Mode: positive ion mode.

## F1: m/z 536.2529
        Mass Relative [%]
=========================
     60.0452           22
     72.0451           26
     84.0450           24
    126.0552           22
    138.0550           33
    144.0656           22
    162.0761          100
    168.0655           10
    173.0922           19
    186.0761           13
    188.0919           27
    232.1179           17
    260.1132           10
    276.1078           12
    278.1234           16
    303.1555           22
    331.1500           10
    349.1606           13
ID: Ion formula probably C27H38NO10+. Class: Organooxygen compounds. (p = 0.85). Observed at 687 s.

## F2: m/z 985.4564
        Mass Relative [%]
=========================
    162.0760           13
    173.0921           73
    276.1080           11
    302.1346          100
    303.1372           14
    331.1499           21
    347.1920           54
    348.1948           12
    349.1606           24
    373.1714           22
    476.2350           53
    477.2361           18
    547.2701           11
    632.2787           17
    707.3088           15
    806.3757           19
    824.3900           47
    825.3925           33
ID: Fragments with one fitting formula: 173.0921 C7H13N2O3+. Observed at 796 s.

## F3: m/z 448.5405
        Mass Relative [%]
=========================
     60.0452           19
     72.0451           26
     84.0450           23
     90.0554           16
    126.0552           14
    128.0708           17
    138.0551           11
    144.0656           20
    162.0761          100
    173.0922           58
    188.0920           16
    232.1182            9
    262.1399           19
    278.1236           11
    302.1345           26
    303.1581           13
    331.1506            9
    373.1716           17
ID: Fragments with one fitting formula: 173.0922 C7H13N2O3+, 144.0656 C6H10NO3+, 138.0551 C7H8NO2+, 128.0708 C6H10NO2+, 126.0552 C6H8NO2+, 90.0554 C3H8NO2+, 84.0450 C4H6NO+, 72.0451 C3H6NO+. Commonly read as 84.0450 (glutamate or glutamine fragment), though other structures fit. Observed at 671 s.

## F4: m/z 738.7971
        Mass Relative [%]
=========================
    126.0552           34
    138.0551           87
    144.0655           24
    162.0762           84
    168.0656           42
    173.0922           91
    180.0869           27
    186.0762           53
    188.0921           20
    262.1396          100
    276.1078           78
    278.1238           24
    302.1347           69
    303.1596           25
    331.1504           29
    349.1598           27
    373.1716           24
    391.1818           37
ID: Fragments with one fitting formula: 173.0922 C7H13N2O3+, 168.0656 C8H10NO3+, 144.0655 C6H10NO3+, 138.0551 C7H8NO2+, 126.0552 C6H8NO2+. Observed at 593 s.

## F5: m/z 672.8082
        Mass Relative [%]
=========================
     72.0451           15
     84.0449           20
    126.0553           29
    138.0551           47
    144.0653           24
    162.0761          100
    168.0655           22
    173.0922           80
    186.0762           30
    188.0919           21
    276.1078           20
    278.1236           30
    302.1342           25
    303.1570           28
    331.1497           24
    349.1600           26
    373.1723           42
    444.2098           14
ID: Fragments with one fitting formula: 173.0922 C7H13N2O3+, 168.0655 C8H10NO3+, 144.0653 C6H10NO3+, 138.0551 C7H8NO2+, 126.0553 C6H8NO2+, 84.0449 C4H6NO+, 72.0451 C3H6NO+. Commonly read as 84.0449 (glutamate or glutamine fragment), though other structures fit. Observed at 714 s.

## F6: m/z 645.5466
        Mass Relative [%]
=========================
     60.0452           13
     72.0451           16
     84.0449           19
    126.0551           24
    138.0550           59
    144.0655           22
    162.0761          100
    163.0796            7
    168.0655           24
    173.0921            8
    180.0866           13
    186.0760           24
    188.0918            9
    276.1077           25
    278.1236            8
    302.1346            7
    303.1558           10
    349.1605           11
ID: Fragments with one fitting formula: 173.0921 C7H13N2O3+, 168.0655 C8H10NO3+, 144.0655 C6H10NO3+, 138.0550 C7H8NO2+, 126.0551 C6H8NO2+, 84.0449 C4H6NO+, 72.0451 C3H6NO+. Commonly read as 84.0449 (glutamate or glutamine fragment), though other structures fit. Observed at 782 s.

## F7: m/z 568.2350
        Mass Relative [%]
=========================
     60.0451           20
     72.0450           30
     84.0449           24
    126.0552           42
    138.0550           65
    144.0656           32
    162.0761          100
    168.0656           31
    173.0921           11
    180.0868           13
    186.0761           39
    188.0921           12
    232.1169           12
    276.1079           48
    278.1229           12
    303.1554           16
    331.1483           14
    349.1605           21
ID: Fragments with one fitting formula: 173.0921 C7H13N2O3+, 168.0656 C8H10NO3+, 144.0656 C6H10NO3+, 138.0550 C7H8NO2+, 126.0552 C6H8NO2+, 84.0449 C4H6NO+, 72.0450 C3H6NO+. Commonly read as 84.0449 (glutamate or glutamine fragment), though other structures fit. Observed at 670 s.

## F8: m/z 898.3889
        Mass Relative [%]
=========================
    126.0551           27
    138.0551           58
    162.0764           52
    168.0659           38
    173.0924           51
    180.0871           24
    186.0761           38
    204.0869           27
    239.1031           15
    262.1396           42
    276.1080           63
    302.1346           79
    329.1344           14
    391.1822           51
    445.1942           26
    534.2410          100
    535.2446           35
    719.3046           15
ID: Fragments with one fitting formula: 173.0924 C7H13N2O3+, 168.0659 C8H10NO3+, 162.0764 C6H12NO4+, 138.0551 C7H8NO2+, 126.0551 C6H8NO2+. Observed at 666 s.

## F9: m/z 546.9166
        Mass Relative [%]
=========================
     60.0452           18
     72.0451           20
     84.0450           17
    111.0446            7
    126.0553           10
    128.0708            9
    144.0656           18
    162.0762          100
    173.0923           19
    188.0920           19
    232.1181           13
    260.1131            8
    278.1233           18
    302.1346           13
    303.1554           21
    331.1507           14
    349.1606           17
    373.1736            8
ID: Fragments with one fitting formula: 173.0923 C7H13N2O3+, 144.0656 C6H10NO3+, 128.0708 C6H10NO2+, 126.0553 C6H8NO2+, 111.0446 C6H7O2+, 84.0450 C4H6NO+, 72.0451 C3H6NO+. Commonly read as 84.0450 (glutamate or glutamine fragment), though other structures fit. Observed at 680 s.

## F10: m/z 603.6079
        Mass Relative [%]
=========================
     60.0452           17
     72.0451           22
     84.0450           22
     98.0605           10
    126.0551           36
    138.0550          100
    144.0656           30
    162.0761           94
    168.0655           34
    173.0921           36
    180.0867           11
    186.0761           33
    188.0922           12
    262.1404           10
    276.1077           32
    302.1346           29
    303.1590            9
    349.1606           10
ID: Fragments with one fitting formula: 173.0921 C7H13N2O3+, 168.0655 C8H10NO3+, 144.0656 C6H10NO3+, 138.0550 C7H8NO2+, 126.0551 C6H8NO2+, 98.0605 C5H8NO+, 84.0450 C4H6NO+, 72.0451 C3H6NO+. Commonly read as 84.0450 (glutamate or glutamine fragment), though other structures fit. Observed at 795 s.

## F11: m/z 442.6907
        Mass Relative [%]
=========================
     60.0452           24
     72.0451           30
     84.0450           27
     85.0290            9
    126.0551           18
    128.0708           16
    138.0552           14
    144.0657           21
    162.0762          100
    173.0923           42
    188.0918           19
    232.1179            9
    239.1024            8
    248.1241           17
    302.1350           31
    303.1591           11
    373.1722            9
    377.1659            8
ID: Fragments with one fitting formula: 173.0923 C7H13N2O3+, 144.0657 C6H10NO3+, 138.0552 C7H8NO2+, 128.0708 C6H10NO2+, 126.0551 C6H8NO2+, 85.0290 C4H5O2+, 84.0450 C4H6NO+, 72.0451 C3H6NO+. Commonly read as 84.0450 (glutamate or glutamine fragment), though other structures fit. Observed at 571 s.

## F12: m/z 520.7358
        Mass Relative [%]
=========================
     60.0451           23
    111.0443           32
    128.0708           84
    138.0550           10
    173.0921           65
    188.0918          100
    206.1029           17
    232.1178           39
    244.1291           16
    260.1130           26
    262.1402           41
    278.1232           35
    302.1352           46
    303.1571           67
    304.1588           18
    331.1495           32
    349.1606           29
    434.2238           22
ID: Fragments with one fitting formula: 173.0921 C7H13N2O3+, 138.0550 C7H8NO2+, 128.0708 C6H10NO2+, 111.0443 C6H7O2+, 60.0451 C2H6NO+. Observed at 598 s.

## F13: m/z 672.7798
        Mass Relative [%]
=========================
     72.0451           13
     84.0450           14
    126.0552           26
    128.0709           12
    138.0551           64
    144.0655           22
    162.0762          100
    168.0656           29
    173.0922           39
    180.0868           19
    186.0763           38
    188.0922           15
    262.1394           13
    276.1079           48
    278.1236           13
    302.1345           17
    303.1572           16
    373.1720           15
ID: Fragments with one fitting formula: 173.0922 C7H13N2O3+, 168.0656 C8H10NO3+, 144.0655 C6H10NO3+, 138.0551 C7H8NO2+, 128.0709 C6H10NO2+, 126.0552 C6H8NO2+, 84.0450 C4H6NO+, 72.0451 C3H6NO+. Observed at 678 s.

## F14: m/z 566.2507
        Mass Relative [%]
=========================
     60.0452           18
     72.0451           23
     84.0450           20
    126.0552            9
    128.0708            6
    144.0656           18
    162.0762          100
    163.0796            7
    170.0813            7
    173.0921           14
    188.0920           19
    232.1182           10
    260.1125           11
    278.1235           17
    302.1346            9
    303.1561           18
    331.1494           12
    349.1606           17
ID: Fragments with one fitting formula: 173.0921 C7H13N2O3+, 170.0813 C8H12NO3+, 144.0656 C6H10NO3+, 128.0708 C6H10NO2+, 126.0552 C6H8NO2+, 84.0450 C4H6NO+, 72.0451 C3H6NO+. Commonly read as 84.0450 (glutamate or glutamine fragment), though other structures fit. Observed at 757 s.

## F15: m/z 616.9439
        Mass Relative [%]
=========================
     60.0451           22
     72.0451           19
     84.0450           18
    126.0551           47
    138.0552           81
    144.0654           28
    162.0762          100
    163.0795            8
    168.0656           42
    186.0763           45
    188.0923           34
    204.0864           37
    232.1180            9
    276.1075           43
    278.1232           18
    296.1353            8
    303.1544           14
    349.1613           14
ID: Fragments with one fitting formula: 168.0656 C8H10NO3+, 144.0654 C6H10NO3+, 138.0552 C7H8NO2+, 126.0551 C6H8NO2+, 84.0450 C4H6NO+, 72.0451 C3H6NO+, 60.0451 C2H6NO+. Commonly read as 84.0450 (glutamate or glutamine fragment), though other structures fit. Observed at 702 s.

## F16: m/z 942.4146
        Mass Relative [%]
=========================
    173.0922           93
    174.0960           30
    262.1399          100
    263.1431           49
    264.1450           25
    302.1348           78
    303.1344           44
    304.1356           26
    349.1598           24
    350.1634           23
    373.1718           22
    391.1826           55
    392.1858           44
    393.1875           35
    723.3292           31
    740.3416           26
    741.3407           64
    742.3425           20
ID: Fragments with one fitting formula: 173.0922 C7H13N2O3+. Observed at 581 s.

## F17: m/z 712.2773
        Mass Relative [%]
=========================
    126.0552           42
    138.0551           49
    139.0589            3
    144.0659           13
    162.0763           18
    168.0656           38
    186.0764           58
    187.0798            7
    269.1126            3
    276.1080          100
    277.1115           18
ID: Fragments with one fitting formula: 168.0656 C8H10NO3+, 162.0763 C6H12NO4+, 144.0659 C6H10NO3+, 138.0551 C7H8NO2+, 126.0552 C6H8NO2+. Observed at 618 s.

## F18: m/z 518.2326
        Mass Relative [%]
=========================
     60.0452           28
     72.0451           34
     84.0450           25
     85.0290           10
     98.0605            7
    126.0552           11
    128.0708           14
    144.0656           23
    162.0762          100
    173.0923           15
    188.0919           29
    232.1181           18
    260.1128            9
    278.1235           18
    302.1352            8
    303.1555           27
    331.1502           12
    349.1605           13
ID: Fragments with one fitting formula: 173.0923 C7H13N2O3+, 144.0656 C6H10NO3+, 128.0708 C6H10NO2+, 126.0552 C6H8NO2+, 98.0605 C5H8NO+, 85.0290 C4H5O2+, 84.0450 C4H6NO+, 72.0451 C3H6NO+. Commonly read as 84.0450 (glutamate or glutamine fragment), though other structures fit. Candidate ion formulas, none certain: C29H32N3O6+ (score 0.29, explains 85%). Observed at 735 s.

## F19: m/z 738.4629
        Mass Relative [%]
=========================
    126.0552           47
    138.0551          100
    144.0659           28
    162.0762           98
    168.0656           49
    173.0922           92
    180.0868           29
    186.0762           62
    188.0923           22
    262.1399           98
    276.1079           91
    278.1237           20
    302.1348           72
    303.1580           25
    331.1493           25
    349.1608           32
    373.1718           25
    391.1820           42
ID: Fragments with one fitting formula: 173.0922 C7H13N2O3+, 168.0656 C8H10NO3+, 144.0659 C6H10NO3+, 138.0551 C7H8NO2+, 126.0552 C6H8NO2+. Observed at 592 s.

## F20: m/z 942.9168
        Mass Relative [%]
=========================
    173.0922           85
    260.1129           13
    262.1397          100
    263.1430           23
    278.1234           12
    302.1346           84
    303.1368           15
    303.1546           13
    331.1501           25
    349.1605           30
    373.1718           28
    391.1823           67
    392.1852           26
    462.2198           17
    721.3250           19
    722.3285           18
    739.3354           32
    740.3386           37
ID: Fragments with one fitting formula: 173.0922 C7H13N2O3+. Observed at 584 s.

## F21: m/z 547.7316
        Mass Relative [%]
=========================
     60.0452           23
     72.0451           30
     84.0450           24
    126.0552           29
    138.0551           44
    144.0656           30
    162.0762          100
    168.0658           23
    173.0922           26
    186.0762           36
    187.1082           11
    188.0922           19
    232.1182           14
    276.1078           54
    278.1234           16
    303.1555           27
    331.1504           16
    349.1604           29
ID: Fragments with one fitting formula: 173.0922 C7H13N2O3+, 168.0658 C8H10NO3+, 144.0656 C6H10NO3+, 138.0551 C7H8NO2+, 126.0552 C6H8NO2+, 84.0450 C4H6NO+, 72.0451 C3H6NO+. Commonly read as 84.0450 (glutamate or glutamine fragment), though other structures fit. Observed at 613 s.

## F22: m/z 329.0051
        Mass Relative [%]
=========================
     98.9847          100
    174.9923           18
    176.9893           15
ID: Ion C10H14KN2O4S2+, likely [M+K]+ of C10H14N2O4S2; structure open. Class: Benzene and substituted derivatives. A better scan would help confirm this. (p = 0.93). Observed at 652 s.

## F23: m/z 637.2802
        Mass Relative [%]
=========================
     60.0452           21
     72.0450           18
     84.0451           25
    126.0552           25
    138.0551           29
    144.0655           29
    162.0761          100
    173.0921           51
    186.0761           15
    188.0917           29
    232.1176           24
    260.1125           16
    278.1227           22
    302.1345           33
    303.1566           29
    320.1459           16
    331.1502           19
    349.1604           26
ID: Fragments with one fitting formula: 173.0921 C7H13N2O3+, 144.0655 C6H10NO3+, 138.0551 C7H8NO2+, 126.0552 C6H8NO2+, 84.0451 C4H6NO+, 72.0450 C3H6NO+. Commonly read as 84.0451 (glutamate or glutamine fragment), though other structures fit. Observed at 768 s.

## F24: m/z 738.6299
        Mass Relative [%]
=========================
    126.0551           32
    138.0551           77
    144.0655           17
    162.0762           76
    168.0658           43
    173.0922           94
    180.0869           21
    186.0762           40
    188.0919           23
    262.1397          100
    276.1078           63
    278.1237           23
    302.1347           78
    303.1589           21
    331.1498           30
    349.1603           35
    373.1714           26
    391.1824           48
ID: Fragments with one fitting formula: 173.0922 C7H13N2O3+, 168.0658 C8H10NO3+, 144.0655 C6H10NO3+, 138.0551 C7H8NO2+, 126.0551 C6H8NO2+. Observed at 592 s.

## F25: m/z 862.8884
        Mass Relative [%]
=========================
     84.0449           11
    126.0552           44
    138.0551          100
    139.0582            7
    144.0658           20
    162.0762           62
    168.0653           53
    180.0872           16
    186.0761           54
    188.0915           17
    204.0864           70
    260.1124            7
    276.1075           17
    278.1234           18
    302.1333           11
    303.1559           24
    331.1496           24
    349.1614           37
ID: Fragments with one fitting formula: 144.0658 C6H10NO3+, 138.0551 C7H8NO2+, 126.0552 C6H8NO2+, 84.0449 C4H6NO+. Observed at 782 s.

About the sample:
Source: Clostridium difficile
Instrument: UHPLC dionex 3000- qExactive Focus
Sample: material: peptidoglycan muropeptides from vegetative cells; strain: 630Δerm; medium: sporulation medium; time: 6 h exponential growth
Study: 2020 LCMS CdifficilePGs deacetylation
